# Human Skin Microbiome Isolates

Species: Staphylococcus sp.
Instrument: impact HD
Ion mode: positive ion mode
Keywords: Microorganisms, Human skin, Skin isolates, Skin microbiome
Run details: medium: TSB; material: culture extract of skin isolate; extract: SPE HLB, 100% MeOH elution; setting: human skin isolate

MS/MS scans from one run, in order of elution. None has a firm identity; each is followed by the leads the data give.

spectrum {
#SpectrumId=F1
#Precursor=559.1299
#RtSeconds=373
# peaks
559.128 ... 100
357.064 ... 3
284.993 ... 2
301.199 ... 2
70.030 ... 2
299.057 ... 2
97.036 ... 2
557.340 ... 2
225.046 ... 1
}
Best ion formula, uncertain: C26H25ClN6NaO3S+. A better scan would help confirm this.
Chance of each structure for C26H25ClN6O3S [M+Na]+: N#CCCN(C1CCCC1)S(=O)(=O)c1ccc(Nc2ncc3c(n2)-c2ccc(Cl)cc2NC(=O)C3)cc1, p=8% | [C-]#[N+]CCN(C1CCCC1)S(=O)(=O)c1ccc(Nc2ncc3c(n2)-c2ccc(Cl)cc2NC(=O)C3)cc1, p=3% | other, p=89%

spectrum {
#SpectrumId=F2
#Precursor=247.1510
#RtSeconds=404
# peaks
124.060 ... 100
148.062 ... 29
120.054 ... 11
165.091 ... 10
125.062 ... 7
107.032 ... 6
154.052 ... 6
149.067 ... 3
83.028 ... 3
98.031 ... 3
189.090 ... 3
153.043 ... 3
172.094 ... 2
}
Unassigned.

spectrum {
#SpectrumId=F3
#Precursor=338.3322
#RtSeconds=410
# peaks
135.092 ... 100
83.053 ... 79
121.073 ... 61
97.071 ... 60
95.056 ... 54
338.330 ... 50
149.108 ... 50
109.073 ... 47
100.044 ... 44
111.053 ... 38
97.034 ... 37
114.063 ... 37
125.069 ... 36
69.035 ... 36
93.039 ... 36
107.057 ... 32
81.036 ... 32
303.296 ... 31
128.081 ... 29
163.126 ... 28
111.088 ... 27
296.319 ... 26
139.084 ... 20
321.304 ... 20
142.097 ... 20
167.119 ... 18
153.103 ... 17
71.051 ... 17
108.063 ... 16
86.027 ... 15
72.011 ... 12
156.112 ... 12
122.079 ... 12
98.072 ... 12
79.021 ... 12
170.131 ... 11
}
Mass differences fit NH3 to 321.304. Low-mass fragments fit 135.092 C8H11N2+, 128.081 C5H10N3O+.

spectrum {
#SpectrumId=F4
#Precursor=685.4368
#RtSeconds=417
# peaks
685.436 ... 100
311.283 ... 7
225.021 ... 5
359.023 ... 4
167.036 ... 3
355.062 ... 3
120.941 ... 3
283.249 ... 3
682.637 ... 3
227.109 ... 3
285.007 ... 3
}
Composition C42H63NaO4P+; not identified further. Another ion of the same compound would help confirm this.

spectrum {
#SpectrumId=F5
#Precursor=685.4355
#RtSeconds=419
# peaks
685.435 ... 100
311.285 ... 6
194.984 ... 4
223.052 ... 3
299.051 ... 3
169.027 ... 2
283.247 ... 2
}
Likely formula C42H63O4P ([M+Na]+, ion C42H63NaO4P+). Another ion of the same compound would help confirm this.

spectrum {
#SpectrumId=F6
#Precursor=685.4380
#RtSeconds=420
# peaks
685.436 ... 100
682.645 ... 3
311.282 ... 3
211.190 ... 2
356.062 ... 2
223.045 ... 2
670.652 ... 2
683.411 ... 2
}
Composition C42H63NaO4P+; not identified further. Another ion of the same compound would help confirm this.

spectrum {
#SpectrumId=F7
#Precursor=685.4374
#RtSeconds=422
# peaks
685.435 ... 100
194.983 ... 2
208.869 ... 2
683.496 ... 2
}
Composition C42H63NaO4P+; not identified further. Another ion of the same compound would help confirm this.

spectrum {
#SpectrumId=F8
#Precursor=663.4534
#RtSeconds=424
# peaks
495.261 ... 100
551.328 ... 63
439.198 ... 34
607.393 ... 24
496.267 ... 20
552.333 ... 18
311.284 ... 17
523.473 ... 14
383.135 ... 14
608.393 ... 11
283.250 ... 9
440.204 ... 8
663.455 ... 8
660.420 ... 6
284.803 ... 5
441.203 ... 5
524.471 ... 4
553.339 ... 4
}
Composition C42H64O4P+; not identified further. A better scan would help confirm this. Some main peaks are unassigned, so the spectrum may be mixed.

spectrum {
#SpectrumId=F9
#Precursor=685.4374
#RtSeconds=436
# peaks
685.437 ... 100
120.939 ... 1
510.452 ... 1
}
Best ion formula, uncertain: C37H67O7P2+. A better scan would help confirm this.

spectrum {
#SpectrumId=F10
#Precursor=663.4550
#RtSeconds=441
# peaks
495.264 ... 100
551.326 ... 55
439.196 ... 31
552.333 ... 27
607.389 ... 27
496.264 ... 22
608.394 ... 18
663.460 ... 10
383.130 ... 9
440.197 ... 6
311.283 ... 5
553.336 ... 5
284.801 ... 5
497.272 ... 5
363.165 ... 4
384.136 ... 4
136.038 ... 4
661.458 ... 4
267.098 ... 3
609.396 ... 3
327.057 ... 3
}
Likely Tris(2,4-di-tert-butylphenyl)phosphate, CC(C)(C)c1ccc(OP(=O)(Oc2ccc(C(C)(C)C)cc2C(C)(C)C)Oc2ccc(C(C)(C)C)cc2C(C)(C)C)c(C(C)(C)C)c1 (C42H63O4P, [M+H]+).

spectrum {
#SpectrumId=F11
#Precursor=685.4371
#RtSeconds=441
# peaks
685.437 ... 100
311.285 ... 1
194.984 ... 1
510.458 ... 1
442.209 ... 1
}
Best ion formula, uncertain: C37H67O7P2+. A better scan would help confirm this.

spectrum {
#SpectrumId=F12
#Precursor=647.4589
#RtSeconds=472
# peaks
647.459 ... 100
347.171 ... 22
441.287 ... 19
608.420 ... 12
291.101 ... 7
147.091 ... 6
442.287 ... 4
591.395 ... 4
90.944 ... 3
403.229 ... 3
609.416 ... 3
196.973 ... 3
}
Mass differences fit C4H8 to 591.395. Low-mass fragments fit 147.091 C9H11N2+.

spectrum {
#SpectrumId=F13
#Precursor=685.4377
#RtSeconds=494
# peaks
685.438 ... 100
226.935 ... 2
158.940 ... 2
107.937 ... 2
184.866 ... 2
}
Composition C42H63NaO4P+; not identified further. Another ion of the same compound would help confirm this.

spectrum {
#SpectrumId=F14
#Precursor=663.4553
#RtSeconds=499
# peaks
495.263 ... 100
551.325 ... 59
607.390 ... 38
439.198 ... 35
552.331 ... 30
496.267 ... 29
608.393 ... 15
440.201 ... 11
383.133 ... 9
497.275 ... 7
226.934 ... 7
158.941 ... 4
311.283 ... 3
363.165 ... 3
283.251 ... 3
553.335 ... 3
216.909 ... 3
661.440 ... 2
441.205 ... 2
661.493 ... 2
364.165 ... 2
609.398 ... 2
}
Composition C42H64O4P+; not identified further. A better scan would help confirm this.

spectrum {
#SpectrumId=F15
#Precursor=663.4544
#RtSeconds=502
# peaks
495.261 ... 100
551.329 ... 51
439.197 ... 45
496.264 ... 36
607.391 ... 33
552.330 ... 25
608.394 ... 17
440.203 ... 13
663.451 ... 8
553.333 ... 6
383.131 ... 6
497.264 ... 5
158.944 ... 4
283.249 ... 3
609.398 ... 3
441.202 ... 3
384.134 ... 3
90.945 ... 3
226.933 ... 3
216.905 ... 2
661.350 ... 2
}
Composition C42H64O4P+; not identified further. A better scan would help confirm this.

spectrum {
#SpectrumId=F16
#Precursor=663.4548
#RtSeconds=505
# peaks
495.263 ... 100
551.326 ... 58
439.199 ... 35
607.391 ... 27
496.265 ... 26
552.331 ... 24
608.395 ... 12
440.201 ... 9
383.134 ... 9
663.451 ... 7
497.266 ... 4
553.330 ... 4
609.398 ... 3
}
Composition C42H64O4P+; not identified further. A better scan would help confirm this.
